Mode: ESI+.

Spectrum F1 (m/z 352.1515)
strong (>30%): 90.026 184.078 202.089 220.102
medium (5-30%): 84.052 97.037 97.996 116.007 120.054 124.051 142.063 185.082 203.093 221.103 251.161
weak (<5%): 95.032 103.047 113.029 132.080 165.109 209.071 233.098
Ion C16H22N3O6+, likely [M+NH4]+ of C16H18N2O6; structure open. Some main peaks are unassigned, so the spectrum may be mixed. It comes off at 1.1 min.

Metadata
Sample origin: Cortinarius causticus
Acquired on: impact HD
Run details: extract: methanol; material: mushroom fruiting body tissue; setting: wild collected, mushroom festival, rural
Title: Mount Pisgah Mushrooms 2019 Samples
MassIVE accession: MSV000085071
